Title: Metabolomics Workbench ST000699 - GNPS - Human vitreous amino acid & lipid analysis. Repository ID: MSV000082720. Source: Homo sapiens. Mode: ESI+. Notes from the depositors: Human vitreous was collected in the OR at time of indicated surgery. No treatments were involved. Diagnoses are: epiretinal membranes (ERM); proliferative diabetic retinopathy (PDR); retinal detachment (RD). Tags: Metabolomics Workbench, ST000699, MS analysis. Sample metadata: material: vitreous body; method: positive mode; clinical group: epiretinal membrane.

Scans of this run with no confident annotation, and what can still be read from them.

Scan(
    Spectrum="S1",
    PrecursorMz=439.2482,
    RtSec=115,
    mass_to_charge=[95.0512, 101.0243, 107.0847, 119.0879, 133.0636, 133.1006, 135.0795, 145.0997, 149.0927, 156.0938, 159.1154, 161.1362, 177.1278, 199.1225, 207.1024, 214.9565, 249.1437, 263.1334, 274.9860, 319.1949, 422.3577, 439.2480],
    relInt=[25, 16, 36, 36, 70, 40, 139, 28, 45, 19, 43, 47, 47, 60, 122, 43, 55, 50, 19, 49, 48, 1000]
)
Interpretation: By mass alone: 101.0243 C4H5O3+. No confident formula. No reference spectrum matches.

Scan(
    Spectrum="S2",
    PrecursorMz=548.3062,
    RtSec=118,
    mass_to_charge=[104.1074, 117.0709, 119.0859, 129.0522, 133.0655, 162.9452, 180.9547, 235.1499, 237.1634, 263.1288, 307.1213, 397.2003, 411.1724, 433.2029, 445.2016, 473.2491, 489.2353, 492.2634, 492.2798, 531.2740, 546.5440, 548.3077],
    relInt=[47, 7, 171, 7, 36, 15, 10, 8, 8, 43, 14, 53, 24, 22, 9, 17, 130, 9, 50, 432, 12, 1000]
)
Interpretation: Losses from the precursor: C3H9N to 489.2353. By mass alone: 119.0859 C9H11+, 104.1074 C5H14NO+. No confident formula. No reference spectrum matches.

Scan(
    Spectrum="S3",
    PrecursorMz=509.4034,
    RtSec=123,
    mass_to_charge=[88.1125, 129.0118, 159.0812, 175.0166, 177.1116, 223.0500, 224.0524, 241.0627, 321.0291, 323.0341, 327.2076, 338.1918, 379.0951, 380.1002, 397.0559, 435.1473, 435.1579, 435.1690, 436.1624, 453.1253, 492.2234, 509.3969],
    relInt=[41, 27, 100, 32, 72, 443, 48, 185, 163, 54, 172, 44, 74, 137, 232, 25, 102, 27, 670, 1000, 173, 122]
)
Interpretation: Best ion formula, uncertain: C27H57O8+. Another ion of the same compound would help confirm this.

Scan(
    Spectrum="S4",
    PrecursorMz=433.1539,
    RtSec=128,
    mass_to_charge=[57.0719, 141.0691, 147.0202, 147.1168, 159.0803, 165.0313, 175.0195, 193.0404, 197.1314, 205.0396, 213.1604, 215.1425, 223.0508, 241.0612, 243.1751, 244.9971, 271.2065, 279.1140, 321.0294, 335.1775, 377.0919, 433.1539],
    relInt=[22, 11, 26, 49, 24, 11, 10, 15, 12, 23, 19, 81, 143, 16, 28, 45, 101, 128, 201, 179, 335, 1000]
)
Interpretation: Losses from the precursor: C4H8 to 377.0919, H3PO4 to 335.1775. By mass alone: 147.1168 C11H15+. Formula candidates: C24H27NaO4P+ 0.09. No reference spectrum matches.

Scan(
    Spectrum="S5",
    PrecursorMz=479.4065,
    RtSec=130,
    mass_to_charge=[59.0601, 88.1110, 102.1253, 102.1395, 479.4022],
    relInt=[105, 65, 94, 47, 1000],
    ion=["C2H7N2+", "C5H14N+", "", "", "C25H55N2O6+ (precursor)"]
)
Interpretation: Best ion formula, uncertain: C25H55N2O6+. Another ion of the same compound would help confirm this. (p = 0.86)

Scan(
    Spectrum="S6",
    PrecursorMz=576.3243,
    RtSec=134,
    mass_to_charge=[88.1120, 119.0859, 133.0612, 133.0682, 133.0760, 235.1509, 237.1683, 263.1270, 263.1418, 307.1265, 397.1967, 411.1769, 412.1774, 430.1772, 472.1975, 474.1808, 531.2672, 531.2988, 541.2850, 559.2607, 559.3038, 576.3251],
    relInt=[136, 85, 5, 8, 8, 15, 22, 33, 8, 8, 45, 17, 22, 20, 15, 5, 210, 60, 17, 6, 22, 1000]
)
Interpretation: Losses from the precursor: C2H7N to 531.2672. By mass alone: 119.0859 C9H11+, 88.1120 C5H14N+. No confident formula. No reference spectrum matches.

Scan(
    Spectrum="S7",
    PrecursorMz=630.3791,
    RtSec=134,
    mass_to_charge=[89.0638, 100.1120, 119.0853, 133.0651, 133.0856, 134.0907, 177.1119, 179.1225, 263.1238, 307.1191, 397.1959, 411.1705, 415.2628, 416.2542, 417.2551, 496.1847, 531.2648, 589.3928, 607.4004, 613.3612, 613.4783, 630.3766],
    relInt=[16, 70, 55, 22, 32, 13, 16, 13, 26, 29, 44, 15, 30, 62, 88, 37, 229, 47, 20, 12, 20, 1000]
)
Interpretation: By mass alone: 119.0853 C9H11+, 100.1120 C6H14N+. No confident formula. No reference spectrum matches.

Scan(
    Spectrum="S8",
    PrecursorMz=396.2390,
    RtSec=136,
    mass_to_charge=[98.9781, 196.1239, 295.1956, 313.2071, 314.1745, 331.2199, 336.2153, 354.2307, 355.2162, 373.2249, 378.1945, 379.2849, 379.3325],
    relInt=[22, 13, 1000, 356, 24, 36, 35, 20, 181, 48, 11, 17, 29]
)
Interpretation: Formula candidates: C18H38NO6S+ 0.16. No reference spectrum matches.

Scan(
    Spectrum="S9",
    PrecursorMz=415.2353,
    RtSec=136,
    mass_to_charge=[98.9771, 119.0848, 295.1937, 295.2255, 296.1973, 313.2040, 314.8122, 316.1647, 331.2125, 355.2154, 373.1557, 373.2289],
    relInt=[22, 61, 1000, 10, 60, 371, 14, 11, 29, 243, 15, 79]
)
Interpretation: Losses from the precursor: C2H4O2 to 355.2154. Formula candidates: C18H41O6P2+ 0.12. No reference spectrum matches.

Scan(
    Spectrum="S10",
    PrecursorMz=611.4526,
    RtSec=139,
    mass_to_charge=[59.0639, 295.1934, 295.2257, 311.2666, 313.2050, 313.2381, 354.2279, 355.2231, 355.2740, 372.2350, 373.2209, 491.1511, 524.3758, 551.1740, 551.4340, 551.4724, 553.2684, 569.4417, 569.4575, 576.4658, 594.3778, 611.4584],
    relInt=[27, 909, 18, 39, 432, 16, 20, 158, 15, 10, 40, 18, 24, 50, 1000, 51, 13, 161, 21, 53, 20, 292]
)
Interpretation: Losses from the precursor: C2H2O to 569.4417, C2H4O2 to 551.4340. No confident formula. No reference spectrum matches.

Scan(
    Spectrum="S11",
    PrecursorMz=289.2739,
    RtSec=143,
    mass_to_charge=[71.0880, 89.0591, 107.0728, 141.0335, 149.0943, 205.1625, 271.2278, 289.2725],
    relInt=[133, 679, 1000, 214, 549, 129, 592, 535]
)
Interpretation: Best ion formula, uncertain: C17H37O3+.

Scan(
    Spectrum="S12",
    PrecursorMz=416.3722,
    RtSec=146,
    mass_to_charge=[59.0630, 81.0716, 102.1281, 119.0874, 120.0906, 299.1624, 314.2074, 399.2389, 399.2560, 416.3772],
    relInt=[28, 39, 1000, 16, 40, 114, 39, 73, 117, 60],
    ion=["", "", "C6H16N+", "", "", "", "", "", "", "C24H50NO4+ (precursor)"]
)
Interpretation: Best ion formula, uncertain: C24H50NO4+. (p = 0.62).
Possible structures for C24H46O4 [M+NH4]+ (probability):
  Dilauroyl peroxide, CCCCCCCCCCCC(=O)OOC(=O)CCCCCCCCCCC (27%)
  something else (73%)

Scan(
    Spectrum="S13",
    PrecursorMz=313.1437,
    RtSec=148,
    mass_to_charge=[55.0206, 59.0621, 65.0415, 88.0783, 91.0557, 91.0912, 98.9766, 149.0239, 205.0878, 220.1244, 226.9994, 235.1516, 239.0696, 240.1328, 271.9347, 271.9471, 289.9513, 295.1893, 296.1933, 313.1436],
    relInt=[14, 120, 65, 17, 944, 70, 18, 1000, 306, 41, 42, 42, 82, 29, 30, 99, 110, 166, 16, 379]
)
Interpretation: The ion is C19H21O4+. This scan alone may not settle the call.

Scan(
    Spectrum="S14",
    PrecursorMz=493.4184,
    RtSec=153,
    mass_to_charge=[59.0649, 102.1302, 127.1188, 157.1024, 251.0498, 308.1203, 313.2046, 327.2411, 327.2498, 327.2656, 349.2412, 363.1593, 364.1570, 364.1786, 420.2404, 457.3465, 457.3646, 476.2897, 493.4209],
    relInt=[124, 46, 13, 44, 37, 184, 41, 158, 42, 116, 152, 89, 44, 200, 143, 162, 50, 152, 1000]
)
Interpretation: Best ion formula, uncertain: C26H57N2O6+. Another ion of the same compound would help confirm this.

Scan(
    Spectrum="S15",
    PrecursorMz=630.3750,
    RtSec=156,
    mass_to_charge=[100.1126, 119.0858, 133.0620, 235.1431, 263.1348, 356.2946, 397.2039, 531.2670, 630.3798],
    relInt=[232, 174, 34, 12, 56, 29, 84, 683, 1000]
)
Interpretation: By mass alone: 119.0858 C9H11+, 100.1126 C6H14N+. No confident formula. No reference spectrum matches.

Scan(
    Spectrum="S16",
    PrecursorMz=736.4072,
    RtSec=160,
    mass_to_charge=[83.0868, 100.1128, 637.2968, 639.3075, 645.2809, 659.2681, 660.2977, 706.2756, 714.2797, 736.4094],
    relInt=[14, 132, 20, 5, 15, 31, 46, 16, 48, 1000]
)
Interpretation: By mass alone: 100.1128 C6H14N+, 83.0868 C6H11+. No confident formula. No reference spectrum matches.

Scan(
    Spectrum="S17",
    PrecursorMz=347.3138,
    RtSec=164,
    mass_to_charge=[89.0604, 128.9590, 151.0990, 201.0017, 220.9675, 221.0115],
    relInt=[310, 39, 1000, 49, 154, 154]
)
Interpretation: Best ion formula, uncertain: C20H43O4+.

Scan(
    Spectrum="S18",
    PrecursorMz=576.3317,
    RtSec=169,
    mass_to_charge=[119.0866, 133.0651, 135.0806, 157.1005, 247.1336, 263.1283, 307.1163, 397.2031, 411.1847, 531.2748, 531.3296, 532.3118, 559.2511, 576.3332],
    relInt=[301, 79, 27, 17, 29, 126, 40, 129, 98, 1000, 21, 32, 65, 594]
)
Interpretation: Losses from the precursor: C2H7N to 531.2748. By mass alone: 119.0866 C9H11+. No confident formula. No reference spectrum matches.

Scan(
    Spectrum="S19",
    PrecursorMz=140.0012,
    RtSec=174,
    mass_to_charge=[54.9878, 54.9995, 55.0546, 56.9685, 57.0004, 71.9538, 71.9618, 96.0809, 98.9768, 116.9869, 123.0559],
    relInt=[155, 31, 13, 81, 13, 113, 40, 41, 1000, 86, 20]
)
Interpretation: Likely inorganic or metal-containing ion. (p = 0.80)

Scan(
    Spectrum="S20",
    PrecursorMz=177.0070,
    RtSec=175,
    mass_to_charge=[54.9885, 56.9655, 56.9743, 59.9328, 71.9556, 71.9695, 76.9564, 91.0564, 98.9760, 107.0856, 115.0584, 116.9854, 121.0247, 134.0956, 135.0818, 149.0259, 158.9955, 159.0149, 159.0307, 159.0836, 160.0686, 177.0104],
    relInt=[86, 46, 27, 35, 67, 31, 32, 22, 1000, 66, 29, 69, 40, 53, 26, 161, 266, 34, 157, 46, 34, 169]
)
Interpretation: Likely metal adduct ion. (p = 0.59)

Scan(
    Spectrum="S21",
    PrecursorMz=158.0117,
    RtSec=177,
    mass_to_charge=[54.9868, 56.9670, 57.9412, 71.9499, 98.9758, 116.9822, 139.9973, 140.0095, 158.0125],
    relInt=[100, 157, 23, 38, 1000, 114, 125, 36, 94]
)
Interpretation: Likely inorganic or metal-containing ion. (p = 0.80)

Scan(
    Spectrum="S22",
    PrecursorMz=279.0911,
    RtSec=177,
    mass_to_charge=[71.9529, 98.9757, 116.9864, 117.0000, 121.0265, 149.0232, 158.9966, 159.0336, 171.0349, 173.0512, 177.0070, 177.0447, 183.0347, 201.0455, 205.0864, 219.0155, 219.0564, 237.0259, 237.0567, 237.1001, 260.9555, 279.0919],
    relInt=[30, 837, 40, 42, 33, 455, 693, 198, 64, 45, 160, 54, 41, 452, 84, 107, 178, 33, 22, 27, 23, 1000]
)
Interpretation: Likely metal adduct ion. (p = 0.56)
